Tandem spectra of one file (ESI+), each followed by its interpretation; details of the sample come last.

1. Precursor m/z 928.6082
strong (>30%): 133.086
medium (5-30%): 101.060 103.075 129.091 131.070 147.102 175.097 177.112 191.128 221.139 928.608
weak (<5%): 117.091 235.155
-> Small ions: 147.102 C7H15O3+, 131.070 C6H11O3+, 129.091 C7H13O2+, 103.075 C5H11O2+, 101.060 C5H9O2+. No formula scored well. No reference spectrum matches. RT = 373 s

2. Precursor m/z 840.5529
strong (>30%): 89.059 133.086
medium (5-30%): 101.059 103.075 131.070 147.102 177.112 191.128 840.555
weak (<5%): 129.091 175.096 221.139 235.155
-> Best ion formula, uncertain: C38H82NO18+. Confidence 0.57. RT = 368 s.
Fragment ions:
840.555 C38H82NO18+ precursor
235.155 C11H23O5+
221.139 C10H21O5+
191.128 C9H19O4+
177.112 C8H17O4+
175.096 C8H15O4+
147.102 C7H15O3+
131.070 C6H11O3+
129.091 C7H13O2+
103.075 C5H11O2+
101.059 C5H9O2+
89.059 C4H9O2+

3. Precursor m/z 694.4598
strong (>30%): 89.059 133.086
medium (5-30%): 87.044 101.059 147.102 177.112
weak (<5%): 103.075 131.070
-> Likely formula C31H64O15 ([M+NH4]+, ion C31H68NO15+). Likely class: Organooxygen compounds. Confidence 0.85. RT = 372 s.
Fragment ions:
177.112 C8H17O4+
147.102 C7H15O3+
131.070 C6H11O3+
103.075 C5H11O2+
101.059 C5H9O2+
89.059 C4H9O2+
87.044 C4H7O2+

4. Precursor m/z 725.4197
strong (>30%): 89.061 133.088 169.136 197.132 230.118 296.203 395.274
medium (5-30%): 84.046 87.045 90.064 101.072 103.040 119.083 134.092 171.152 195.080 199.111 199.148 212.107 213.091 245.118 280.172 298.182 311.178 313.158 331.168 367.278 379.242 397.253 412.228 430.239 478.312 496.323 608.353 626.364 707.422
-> Likely formula C33H56N8O10 ([M+H]+, ion C33H57N8O10+). A better scan would help confirm this. Confidence 0.77. RT = 368 s.
Fragment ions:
478.312 C22H44N3O8+
430.239 C16H36N3O10+
367.278 C13H35N8O4+
311.178 C8H23N8O5+
245.118 C15H17O3+
230.118 C14H16NO2+
213.091 C14H13O2+
212.107 C14H14NO+
199.148 C15H19+
199.111 C14H15O+
197.132 C15H17+
195.080 C14H11O+

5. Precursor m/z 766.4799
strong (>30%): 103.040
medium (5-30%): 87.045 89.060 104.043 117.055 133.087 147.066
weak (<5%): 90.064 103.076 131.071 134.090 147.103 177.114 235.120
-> Tentatively CC(C)(C)OC(=O)COCCOCCOCCOCCOCCOCCOCCOCCOCCOCCOCCOCCOCCOCCO (C34H68O17, [M+NH4]+). Confidence 0.52. RT = 368 s.
Fragment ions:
117.055 C5H9O3+
103.040 C4H7O3+
89.060 C4H9O2+
87.045 C4H7O2+
Ranked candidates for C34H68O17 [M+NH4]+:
52% CC(C)(C)OC(=O)COCCOCCOCCOCCOCCOCCOCCOCCOCCOCCOCCOCCOCCOCCO
48% not listed

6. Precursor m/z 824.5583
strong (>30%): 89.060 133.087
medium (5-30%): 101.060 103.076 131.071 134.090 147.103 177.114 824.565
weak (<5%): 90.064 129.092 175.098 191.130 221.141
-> Small ions: 103.076 C5H11O2+, 101.060 C5H9O2+, 89.060 C4H9O2+. No formula scored well. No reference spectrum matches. RT = 369 s

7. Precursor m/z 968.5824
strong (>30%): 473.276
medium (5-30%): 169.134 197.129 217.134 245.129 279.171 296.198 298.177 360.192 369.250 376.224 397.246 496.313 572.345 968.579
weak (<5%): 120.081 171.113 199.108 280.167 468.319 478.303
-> [M+H]+ of C49H77N9O11; a weak lead is CC(C)CC(NC(=O)C(Cc1ccccc1)NC(=O)C1CCCN1C(=O)C1CCCN1C(=O)C(NC(=O)C(NC(=O)C(NC(=O)C1CCCN1C(=O)C(N)C(C)O)C(C)C)C(C)C)C(C)C)C(=O)O or something close to it. Likely class: Polypeptides. Confidence 0.51. RT = 373 s.
Fragment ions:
968.579 C49H78N9O11+ precursor
296.198 C15H26N3O3+
280.167 C14H22N3O3+
279.171 C15H23N2O3+
245.129 C14H17N2O2+
217.134 C13H17N2O+
197.129 C10H17N2O2+
169.134 C9H17N2O+
120.081 C8H10N+
Ranked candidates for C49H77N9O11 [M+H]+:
29% CC(C)CC(NC(=O)C(Cc1ccccc1)NC(=O)C1CCCN1C(=O)C1CCCN1C(=O)C(NC(=O)C(NC(=O)C(NC(=O)C1CCCN1C(=O)C(N)C(C)O)C(C)C)C(C)C)C(C)C)C(=O)O
71% not listed

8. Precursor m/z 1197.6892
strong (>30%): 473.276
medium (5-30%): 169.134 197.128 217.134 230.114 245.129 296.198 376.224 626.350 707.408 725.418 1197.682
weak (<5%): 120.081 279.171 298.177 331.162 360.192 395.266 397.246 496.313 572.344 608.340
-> Best ion formula, uncertain: C58H93N12O15+. Confidence 0.59. RT = 367 s.
Fragment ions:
1197.682 C58H93N12O15+ precursor
296.198 C15H26N3O3+
279.171 C15H23N2O3+
245.129 C14H17N2O2+
230.114 C9H16N3O4+
217.134 C13H17N2O+
197.128 C10H17N2O2+
169.134 C9H17N2O+
120.081 C8H10N+

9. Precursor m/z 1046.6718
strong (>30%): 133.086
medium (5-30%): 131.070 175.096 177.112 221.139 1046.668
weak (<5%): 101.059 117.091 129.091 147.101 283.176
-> Small ions: 131.070 C6H11O3+. No formula scored well. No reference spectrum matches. RT = 367 s

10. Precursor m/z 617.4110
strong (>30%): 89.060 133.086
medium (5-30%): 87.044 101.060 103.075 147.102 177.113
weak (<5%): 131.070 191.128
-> Best ion formula, uncertain: C29H61O13+. Likely class: Organooxygen compounds. Confidence 0.85. RT = 366 s.
Fragment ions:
191.128 C9H19O4+
177.113 C8H17O4+
147.102 C7H15O3+
103.075 C5H11O2+
101.060 C5H9O2+
89.060 C4H9O2+
87.044 C4H7O2+

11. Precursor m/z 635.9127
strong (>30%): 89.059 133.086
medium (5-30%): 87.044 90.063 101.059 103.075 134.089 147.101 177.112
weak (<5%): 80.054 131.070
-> Small ions: 147.101 C7H15O3+, 103.075 C5H11O2+, 101.059 C5H9O2+, 89.059 C4H9O2+, 87.044 C4H7O2+. No formula scored well. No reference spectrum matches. RT = 367 s

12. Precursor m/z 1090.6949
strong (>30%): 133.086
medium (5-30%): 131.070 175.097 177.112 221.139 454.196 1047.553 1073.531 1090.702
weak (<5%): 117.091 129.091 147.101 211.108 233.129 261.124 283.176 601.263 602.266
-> Small ions: 131.070 C6H11O3+. No formula scored well. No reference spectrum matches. RT = 370 s

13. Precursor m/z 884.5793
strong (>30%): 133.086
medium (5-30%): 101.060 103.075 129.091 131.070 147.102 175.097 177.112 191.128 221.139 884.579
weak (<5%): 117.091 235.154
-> Small ions: 147.102 C7H15O3+, 131.070 C6H11O3+, 129.091 C7H13O2+, 103.075 C5H11O2+, 101.060 C5H9O2+. No formula scored well. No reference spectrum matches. RT = 369 s

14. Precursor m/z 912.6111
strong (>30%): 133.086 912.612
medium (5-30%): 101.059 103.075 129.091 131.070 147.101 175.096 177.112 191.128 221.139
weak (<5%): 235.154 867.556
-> Small ions: 147.101 C7H15O3+, 131.070 C6H11O3+, 129.091 C7H13O2+, 103.075 C5H11O2+, 101.059 C5H9O2+. No formula scored well. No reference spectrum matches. RT = 372 s

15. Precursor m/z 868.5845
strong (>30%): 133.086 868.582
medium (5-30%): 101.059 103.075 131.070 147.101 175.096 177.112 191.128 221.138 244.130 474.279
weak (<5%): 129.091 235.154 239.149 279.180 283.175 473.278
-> Small ions: 147.101 C7H15O3+, 131.070 C6H11O3+. No formula scored well. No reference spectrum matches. RT = 368 s

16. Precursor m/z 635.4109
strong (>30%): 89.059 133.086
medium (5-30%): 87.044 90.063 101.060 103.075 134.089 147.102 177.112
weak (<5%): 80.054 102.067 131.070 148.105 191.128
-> Small ions: 147.102 C7H15O3+, 103.075 C5H11O2+, 101.060 C5H9O2+, 89.059 C4H9O2+, 87.044 C4H7O2+. No formula scored well. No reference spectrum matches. RT = 367 s

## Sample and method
Organism or sample type: Escherichia coli
MS platform: Orbitrap ID-X
Method: Orbitrap ID-X LC-MS/MS
Extract: XAD resin
Medium: M20
Study: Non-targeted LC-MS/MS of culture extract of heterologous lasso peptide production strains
